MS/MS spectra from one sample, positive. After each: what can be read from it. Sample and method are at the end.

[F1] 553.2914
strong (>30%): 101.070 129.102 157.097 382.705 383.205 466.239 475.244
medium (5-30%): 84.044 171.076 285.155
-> Losses from the precursor: C6H6 to 475.244. Low-mass fragments fit 101.070 C4H9N2O+, 84.044 C4H6NO+. Commonly read as 84.044 (glutamate or glutamine fragment), though other structures fit. No formula scored well. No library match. Eluted at 2.1 min.

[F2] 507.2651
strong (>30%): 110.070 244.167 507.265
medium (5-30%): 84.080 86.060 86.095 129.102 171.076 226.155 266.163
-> Low-mass fragments fit 86.095 C5H12N+, 86.060 C4H8NO+, 84.080 C5H10N+. Commonly read as 86.095 (leucine or isoleucine immonium), 84.080 (lysine or pipecolate immonium), though other structures fit. No formula scored well. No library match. Eluted at 2.0 min.

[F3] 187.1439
strong (>30%): 84.080 [C5H10N+ (C4H9NO2 lost)] 86.096 [C5H12N+ (C4H7NO2 lost)]
medium (5-30%): 85.084 101.105 112.073 129.103 132.094 147.112 [C6H15N2O2+ (C3H4 lost)] 172.941 187.145 [C9H19N2O2+ precursor]
-> Ion C9H19N2O2+, likely [M+H]+ of C9H18N2O2; structure open. A better scan would help confirm this. Eluted at 2.0 min.

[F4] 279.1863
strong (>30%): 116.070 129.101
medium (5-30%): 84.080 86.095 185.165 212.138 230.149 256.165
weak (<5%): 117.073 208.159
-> Ion formula probably C19H23N2+. A better scan would help confirm this. Some main peaks are unassigned, so the spectrum may be mixed. Eluted at 2.1 min.

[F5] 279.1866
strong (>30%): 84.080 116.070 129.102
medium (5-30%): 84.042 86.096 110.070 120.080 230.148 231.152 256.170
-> Ion formula probably C19H23N2+. A better scan would help confirm this. Some main peaks are unassigned, so the spectrum may be mixed. Eluted at 2.0 min.

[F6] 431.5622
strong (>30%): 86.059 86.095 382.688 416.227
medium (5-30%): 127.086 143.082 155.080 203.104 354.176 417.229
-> Low-mass fragments fit 86.095 C5H12N+, 86.059 C4H8NO+. Commonly read as 86.095 (leucine or isoleucine immonium), though other structures fit. No formula scored well. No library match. Eluted at 2.0 min.

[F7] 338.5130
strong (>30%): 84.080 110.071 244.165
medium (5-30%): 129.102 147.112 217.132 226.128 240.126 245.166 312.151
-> Low-mass fragments fit 84.080 C5H10N+. Commonly read as 84.080 (lysine or pipecolate immonium), though other structures fit. No formula scored well. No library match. Eluted at 2.0 min.

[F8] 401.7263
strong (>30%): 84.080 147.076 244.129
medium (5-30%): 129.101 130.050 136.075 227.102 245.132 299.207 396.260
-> Low-mass fragments fit 130.050 C5H8NO3+, 84.080 C5H10N+. Commonly read as 84.080 (lysine or pipecolate immonium), though other structures fit. No formula scored well. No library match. Eluted at 2.1 min.

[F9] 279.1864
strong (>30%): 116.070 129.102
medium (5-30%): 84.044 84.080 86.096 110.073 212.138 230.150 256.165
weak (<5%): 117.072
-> Ion formula probably C19H23N2+. A better scan would help confirm this. Some main peaks are unassigned, so the spectrum may be mixed. Eluted at 2.0 min.

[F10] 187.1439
strong (>30%): 84.080 [C5H10N+ (C4H9NO2 lost)] 86.096 [C5H12N+ (C4H7NO2 lost)] 129.103
medium (5-30%): 87.100 101.106 130.089
weak (<5%): 85.087 96.080 152.162 156.949
-> Ion C9H19N2O2+, likely [M+H]+ of C9H18N2O2; structure open. Likely class: Carboxylic acids and derivatives. Eluted at 2.1 min.

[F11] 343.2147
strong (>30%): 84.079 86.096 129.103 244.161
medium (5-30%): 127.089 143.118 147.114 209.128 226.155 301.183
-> Low-mass fragments fit 143.118 C7H15N2O+, 86.096 C5H12N+. Commonly read as 86.096 (leucine or isoleucine immonium), though other structures fit. No formula scored well. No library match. Eluted at 2.0 min.

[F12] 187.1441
strong (>30%): 84.080 [C5H10N+ (C4H9NO2 lost)] 86.096 [C5H12N+ (C4H7NO2 lost)] 129.101
medium (5-30%): 87.098 101.105 132.104 187.140
weak (<5%): 85.085 148.110 158.117 [C8H16NO2+ (CH3N lost)]
-> Ion C9H19N2O2+, likely [M+H]+ of C9H18N2O2; structure open. A better scan would help confirm this. Eluted at 1.9 min.

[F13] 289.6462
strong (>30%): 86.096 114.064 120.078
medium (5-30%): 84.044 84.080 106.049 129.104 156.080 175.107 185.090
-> Low-mass fragments fit 86.096 C5H12N+, 84.080 C5H10N+, 84.044 C4H6NO+. Commonly read as 86.096 (leucine or isoleucine immonium), 84.080 (lysine or pipecolate immonium), 84.044 (glutamate or glutamine fragment), though other structures fit. No formula scored well. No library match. Eluted at 2.0 min.

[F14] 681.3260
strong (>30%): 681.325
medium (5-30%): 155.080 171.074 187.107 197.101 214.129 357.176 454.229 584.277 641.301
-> No formula scored well. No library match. Eluted at 2.0 min.

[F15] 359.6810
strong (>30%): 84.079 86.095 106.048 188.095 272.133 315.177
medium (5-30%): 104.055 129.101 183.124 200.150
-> Low-mass fragments fit 106.048 C3H8NO3+, 86.095 C5H12N+, 84.079 C5H10N+. Commonly read as 86.095 (leucine or isoleucine immonium), 84.079 (lysine or pipecolate immonium), though other structures fit. No formula scored well. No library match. Eluted at 2.0 min.

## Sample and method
Source given for the study: Homo sapiens
MS platform: maXis
Preparation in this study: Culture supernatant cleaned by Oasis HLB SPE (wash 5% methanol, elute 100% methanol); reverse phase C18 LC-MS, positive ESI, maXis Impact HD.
Run details: material: culture supernatant; medium: reinforced clostridial medium; extract: SPE, 100% methanol elution; setting: aerobic; method: C18 reverse phase, positive ESI, maXis Impact HD; strain: Klebsiella oxytoca MIT 10-5245
Study: HMP cultures full set
